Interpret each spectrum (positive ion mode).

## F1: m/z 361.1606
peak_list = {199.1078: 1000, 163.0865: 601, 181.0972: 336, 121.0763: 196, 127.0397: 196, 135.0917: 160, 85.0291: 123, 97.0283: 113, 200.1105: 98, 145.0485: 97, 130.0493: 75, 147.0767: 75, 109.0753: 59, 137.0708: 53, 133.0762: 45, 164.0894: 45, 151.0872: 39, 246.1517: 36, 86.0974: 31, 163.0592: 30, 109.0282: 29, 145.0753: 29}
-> Likely formula C15H24N2O8 ([M+H]+, ion C15H25N2O8+). RT 0.5 min.
Assigned peaks: m/z 85.0291 C4H5O2+; m/z 97.0283 C5H5O2+; m/z 109.0753 C6H9N2+; m/z 121.0763 C7H9N2+; m/z 127.0397 C6H7O3+; m/z 130.0493 C5H8NO3+; m/z 133.0762 C8H9N2+; m/z 135.0917 C8H11N2+; m/z 137.0708 C7H9N2O+; m/z 145.0485 C6H9O4+; m/z 147.0767 C5H11N2O3+; m/z 163.0865 C9H11N2O+ (C6H14O7 lost); m/z 181.0972 C9H13N2O2+ (C6H12O6 lost); m/z 199.1078 C9H15N2O3+ (C6H10O5 lost)

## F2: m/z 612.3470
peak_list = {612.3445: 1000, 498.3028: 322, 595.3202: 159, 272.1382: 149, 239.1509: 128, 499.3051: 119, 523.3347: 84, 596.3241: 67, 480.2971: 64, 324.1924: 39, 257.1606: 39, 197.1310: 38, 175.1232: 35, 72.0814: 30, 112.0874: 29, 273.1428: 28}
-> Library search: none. Tentative formulas, best first: C30H50N3O10+, score 0.34. Precursor loses NH3 to 595.3202. Fragments with one fitting formula: 72.0814 C4H10N+. RT 2.3 min.

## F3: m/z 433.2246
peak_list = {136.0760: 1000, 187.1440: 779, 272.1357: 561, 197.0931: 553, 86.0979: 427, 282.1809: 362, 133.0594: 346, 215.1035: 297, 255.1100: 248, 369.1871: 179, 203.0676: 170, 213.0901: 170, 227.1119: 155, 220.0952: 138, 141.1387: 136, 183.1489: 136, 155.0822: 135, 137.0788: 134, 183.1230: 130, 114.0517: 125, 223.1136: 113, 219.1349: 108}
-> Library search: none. Formula: undetermined. Fragments with one fitting formula: 141.1387 C8H17N2+, 86.0979 C5H12N+. RT 2.0 min.

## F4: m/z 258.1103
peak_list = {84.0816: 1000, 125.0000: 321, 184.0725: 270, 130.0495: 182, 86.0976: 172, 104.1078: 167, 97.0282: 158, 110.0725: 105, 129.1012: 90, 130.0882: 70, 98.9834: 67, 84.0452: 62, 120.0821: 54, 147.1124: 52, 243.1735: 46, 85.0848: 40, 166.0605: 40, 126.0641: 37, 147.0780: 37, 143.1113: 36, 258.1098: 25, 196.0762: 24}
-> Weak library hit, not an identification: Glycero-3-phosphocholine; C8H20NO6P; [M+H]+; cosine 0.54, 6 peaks. Tentative formulas, best first: C8H21NO6P+, score 0.36. Fragments with one fitting formula: 130.0882 C6H12NO2+, 104.1078 C5H14NO+, 86.0976 C5H12N+, 84.0816 C5H10N+, 84.0452 C4H6NO+. RT 0.4 min.

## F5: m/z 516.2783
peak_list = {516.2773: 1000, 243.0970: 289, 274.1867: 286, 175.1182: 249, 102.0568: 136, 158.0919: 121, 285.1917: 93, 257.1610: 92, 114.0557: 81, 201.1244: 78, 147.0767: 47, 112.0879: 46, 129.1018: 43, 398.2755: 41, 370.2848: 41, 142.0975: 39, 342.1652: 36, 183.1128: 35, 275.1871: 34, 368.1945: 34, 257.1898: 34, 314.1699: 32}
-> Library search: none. Formula: undetermined. Fragments with one fitting formula: 114.0557 C5H8NO2+, 102.0568 C4H8NO2+. RT 0.8 min.

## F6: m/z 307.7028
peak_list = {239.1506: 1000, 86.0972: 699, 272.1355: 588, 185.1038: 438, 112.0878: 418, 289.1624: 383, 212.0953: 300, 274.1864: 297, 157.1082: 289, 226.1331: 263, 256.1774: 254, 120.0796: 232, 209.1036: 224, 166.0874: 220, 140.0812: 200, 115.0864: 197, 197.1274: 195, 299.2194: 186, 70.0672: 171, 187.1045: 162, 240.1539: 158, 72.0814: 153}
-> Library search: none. Formula: undetermined. Fragments with one fitting formula: 86.0972 C5H12N+, 72.0814 C4H10N+. RT 2.8 min.

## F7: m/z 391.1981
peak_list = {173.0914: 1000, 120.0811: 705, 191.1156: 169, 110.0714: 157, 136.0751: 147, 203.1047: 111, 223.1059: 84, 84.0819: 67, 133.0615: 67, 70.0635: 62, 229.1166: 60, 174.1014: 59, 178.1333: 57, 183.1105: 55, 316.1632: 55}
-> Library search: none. Tentative formulas, best first: C19H27N4O5+, score 0.20. Fragments with one fitting formula: 84.0819 C5H10N+, 70.0635 C4H8N+. RT 2.6 min.

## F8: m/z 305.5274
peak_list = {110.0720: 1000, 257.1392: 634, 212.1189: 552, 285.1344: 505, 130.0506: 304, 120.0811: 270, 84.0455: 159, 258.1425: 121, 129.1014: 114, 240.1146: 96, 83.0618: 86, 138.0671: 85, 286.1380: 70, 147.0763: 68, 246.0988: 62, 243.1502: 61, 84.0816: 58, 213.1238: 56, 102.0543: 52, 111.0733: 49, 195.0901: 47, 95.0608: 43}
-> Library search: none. Formula: undetermined. Fragments with one fitting formula: 102.0543 C4H8NO2+, 84.0816 C5H10N+, 84.0455 C4H6NO+, 83.0618 C4H7N2+. RT 2.9 min.

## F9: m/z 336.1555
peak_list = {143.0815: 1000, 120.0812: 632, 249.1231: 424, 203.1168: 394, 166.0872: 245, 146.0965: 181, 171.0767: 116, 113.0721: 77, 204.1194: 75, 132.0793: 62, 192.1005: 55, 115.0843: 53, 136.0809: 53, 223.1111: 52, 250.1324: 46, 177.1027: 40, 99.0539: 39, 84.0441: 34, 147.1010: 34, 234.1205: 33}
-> Likely formula C16H21N3O5 ([M+H]+, ion C16H22N3O5+). RT 1.8 min.
Ranked candidates for C16H21N3O5 [M+H]+: CC=C(NC(=O)C(N)CO)C(=O)NC(Cc1ccccc1)C(=O)O (in silico) 10%; something else 90%
Assigned peaks: m/z 113.0721 C5H9N2O+; m/z 120.0812 C8H10N+; m/z 132.0793 C9H10N+; m/z 143.0815 C6H11N2O2+ (C10H11NO3 lost); m/z 146.0965 C10H12N+ (C6H10N2O5 lost); m/z 166.0872 C9H12NO2+ (C7H10N2O3 lost); m/z 171.0767 C7H11N2O3+ (C9H11NO2 lost); m/z 192.1005 C11H14NO2+ (C5H8N2O3 lost); m/z 203.1168 C12H15N2O+ (C4H7NO4 lost); m/z 249.1231 C13H17N2O3+ (C3H5NO2 lost)

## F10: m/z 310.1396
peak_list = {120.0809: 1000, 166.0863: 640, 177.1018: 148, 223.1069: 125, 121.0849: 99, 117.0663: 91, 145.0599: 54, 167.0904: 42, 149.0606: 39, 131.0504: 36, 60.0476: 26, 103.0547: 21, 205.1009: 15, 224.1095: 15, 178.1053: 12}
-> Likely Ser-Gly-Phe, NC(CO)C(=O)NCC(=O)NC(Cc1ccccc1)C(=O)O or a close isomer (C14H19N3O5, [M+H]+). RT 1.0 min.
Ranked candidates for C14H19N3O5 [M+H]+: Ser-Gly-Phe, NC(CO)C(=O)NCC(=O)NC(Cc1ccccc1)C(=O)O 75%; something else 25%
Assigned peaks: m/z 117.0663 C4H9N2O2+ (C10H11NO3 lost); m/z 120.0809 C8H10N+ (C6H10N2O5 lost); m/z 145.0599 C5H9N2O3+ (C9H11NO2 lost); m/z 166.0863 C9H12NO2+ (C5H8N2O3 lost); m/z 177.1018 C10H13N2O+ (C4H7NO4 lost); m/z 223.1069 C11H15N2O3+ (C3H5NO2 lost)

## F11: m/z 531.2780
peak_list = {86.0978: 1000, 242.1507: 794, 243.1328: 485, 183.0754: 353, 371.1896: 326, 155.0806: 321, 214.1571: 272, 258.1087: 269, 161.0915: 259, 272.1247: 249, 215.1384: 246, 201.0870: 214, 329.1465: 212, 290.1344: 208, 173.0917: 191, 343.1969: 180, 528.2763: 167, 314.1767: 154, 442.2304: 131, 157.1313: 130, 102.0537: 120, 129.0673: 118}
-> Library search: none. Formula: undetermined. Fragments with one fitting formula: 102.0537 C4H8NO2+, 86.0978 C5H12N+. RT 1.6 min.

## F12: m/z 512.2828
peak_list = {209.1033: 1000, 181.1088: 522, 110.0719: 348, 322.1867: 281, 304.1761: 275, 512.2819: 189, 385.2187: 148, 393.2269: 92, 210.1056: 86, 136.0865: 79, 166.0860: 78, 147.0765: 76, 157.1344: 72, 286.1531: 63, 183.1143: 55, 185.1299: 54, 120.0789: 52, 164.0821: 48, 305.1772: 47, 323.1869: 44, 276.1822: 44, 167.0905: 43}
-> Likely formula C22H37N7O7 ([M+H]+, ion C22H38N7O7+). RT 0.5 min.
Assigned peaks: m/z 110.0719 C5H8N3+; m/z 136.0865 C7H10N3+; m/z 147.0765 C5H11N2O3+; m/z 157.1344 C8H17N2O+; m/z 164.0821 C8H10N3O+; m/z 166.0860 C9H12NO2+; m/z 185.1299 C9H17N2O2+; m/z 393.2269 C18H29N6O4+ (C4H9NO3 lost); m/z 512.2819 precursor

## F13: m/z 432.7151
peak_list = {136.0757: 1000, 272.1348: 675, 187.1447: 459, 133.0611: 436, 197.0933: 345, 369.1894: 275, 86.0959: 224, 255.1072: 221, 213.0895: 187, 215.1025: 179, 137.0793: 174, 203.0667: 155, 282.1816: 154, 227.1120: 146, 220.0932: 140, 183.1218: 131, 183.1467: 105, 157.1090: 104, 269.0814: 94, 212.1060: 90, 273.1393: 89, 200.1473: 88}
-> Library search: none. Formula: undetermined. Fragments with one fitting formula: 86.0959 C5H12N+. RT 2.0 min.

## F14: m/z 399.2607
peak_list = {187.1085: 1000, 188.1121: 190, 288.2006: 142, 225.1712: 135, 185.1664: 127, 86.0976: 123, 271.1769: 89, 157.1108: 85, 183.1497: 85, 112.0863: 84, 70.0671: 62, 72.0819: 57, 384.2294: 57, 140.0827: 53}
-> Likely formula C19H34N4O5 ([M+H]+, ion C19H35N4O5+). RT 1.9 min.
Ranked candidates for C19H34N4O5 [M+H]+: CCC(C)C(NC(=O)C(N)C(C)C)C(=O)N1CCCC1C(=O)NC(C)C(=O)O (in silico) 7%; CC(C)CC(N)C(=O)NC(C(=O)N1CCCC1C(=O)NC(C)C(=O)O)C(C)C (in silico) 5%; CCC(C)C(N)C(=O)NC(C(=O)N1CCCC1C(=O)NC(C)C(=O)O)C(C)C (in silico) 3%; CC(C)CC(NC(=O)C(N)C(C)C)C(=O)N1CCCC1C(=O)NC(C)C(=O)O (in silico) 3%; something else 82%
Assigned peaks: m/z 70.0671 C4H8N+; m/z 72.0819 C4H10N+; m/z 86.0976 C5H12N+; m/z 112.0863 C5H10N3+; m/z 140.0827 C6H10N3O+; m/z 183.1497 C10H19N2O+; m/z 185.1664 C10H21N2O+; m/z 187.1085 C8H15N2O3+; m/z 225.1712 C11H21N4O+ (C8H14O4 lost); m/z 271.1769 C12H23N4O3+ (C7H12O2 lost)

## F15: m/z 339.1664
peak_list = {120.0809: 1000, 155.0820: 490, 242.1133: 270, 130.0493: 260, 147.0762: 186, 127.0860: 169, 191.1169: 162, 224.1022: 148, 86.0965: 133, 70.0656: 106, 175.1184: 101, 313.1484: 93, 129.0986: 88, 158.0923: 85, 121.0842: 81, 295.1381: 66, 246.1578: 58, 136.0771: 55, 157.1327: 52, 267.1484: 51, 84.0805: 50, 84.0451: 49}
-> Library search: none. Formula: undetermined. Fragments with one fitting formula: 86.0965 C5H12N+, 70.0656 C4H8N+. RT 2.9 min.

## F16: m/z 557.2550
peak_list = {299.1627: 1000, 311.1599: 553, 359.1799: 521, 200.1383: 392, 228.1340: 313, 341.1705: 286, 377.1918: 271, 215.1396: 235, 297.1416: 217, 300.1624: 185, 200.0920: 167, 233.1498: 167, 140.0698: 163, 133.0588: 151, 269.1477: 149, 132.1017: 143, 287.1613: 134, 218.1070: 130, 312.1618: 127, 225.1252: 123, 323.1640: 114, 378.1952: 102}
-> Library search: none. Formula: undetermined. Precursor loses C6H12O6 to 377.1918, C12H20O10 to 233.1498. RT 0.7 min.

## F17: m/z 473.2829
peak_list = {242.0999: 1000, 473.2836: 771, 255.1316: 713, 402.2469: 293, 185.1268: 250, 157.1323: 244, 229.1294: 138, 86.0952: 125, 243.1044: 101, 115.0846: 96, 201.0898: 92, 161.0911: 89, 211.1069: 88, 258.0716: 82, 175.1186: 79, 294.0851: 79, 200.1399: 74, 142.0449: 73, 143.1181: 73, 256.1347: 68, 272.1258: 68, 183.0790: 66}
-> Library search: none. Formula: undetermined. Fragments with one fitting formula: 86.0952 C5H12N+. RT 0.6 min.

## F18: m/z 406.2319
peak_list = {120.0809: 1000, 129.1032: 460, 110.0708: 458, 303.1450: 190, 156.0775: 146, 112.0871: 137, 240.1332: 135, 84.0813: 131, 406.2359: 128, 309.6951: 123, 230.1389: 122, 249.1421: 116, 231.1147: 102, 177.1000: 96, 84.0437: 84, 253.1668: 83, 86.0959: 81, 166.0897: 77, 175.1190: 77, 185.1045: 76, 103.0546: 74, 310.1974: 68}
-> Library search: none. Formula: undetermined. Fragments with one fitting formula: 86.0959 C5H12N+, 84.0813 C5H10N+. RT 2.9 min.

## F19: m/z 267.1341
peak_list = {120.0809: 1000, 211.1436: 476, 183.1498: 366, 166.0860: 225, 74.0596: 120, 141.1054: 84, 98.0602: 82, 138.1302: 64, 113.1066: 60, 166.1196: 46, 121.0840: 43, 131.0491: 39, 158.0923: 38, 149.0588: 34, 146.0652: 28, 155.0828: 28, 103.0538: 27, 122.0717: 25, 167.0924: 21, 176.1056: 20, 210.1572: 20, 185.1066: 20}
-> Likely formula C13H18N2O4 ([M+H]+, ion C13H19N2O4+). RT 0.9 min.
Ranked candidates for C13H18N2O4 [M+H]+: H-Thr-Phe-OH, CC(O)C(N)C(=O)NC(Cc1ccccc1)C(=O)O 21%; something else 79%
Assigned peaks: m/z 74.0596 C3H8NO+ (C10H11NO3 lost); m/z 98.0602 C5H8NO+ (C8H11NO3 lost); m/z 113.1066 C6H13N2+ (C7H6O4 lost); m/z 120.0809 C8H10N+ (C5H9NO4 lost); m/z 166.0860 C9H12NO2+ (C4H7NO2 lost); m/z 183.1498 C10H19N2O+ (C3O3 lost); m/z 211.1436 C11H19N2O2+ (C2O2 lost)

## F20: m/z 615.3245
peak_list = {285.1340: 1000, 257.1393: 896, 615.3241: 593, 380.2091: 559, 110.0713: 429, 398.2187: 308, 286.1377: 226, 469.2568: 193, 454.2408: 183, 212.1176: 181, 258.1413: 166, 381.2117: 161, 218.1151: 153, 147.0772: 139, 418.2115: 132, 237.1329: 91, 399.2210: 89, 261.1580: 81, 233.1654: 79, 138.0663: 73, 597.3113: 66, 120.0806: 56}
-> Likely formula C29H42N8O7 ([M+H]+, ion C29H43N8O7+). RT 3.0 min.
Assigned peaks: m/z 110.0713 C5H8N3+; m/z 120.0806 C8H10N+; m/z 138.0663 C6H8N3O+; m/z 147.0772 C5H11N2O3+; m/z 212.1176 C13H14N3+; m/z 233.1654 C14H21N2O+; m/z 597.3113 C29H41N8O6+ (H2O lost); m/z 615.3241 precursor

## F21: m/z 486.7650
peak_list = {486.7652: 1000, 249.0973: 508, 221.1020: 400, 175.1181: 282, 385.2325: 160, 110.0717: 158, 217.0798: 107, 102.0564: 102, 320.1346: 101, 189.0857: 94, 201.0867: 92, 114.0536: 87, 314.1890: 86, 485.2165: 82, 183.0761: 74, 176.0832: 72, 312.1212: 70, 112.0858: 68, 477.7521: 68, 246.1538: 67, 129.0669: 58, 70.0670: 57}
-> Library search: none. Formula: undetermined. Fragments with one fitting formula: 102.0564 C4H8NO2+, 70.0670 C4H8N+. RT 2.8 min.

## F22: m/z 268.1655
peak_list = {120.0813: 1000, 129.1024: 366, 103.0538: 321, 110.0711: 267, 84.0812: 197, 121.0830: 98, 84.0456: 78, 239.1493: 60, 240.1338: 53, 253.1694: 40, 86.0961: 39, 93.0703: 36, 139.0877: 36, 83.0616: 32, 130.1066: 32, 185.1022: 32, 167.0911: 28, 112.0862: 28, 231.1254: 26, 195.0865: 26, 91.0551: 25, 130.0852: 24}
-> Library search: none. Tentative formulas, best first: C13H22N3O3+, score 0.45. Fragments with one fitting formula: 84.0812 C5H10N+, 84.0456 C4H6NO+. RT 2.9 min.

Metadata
Source given for the study: food metagenome
MS platform: maXis
Sample metadata: method: dilution 1x; material: soylent
Project: GFOP - subsets - Qemistree
MassIVE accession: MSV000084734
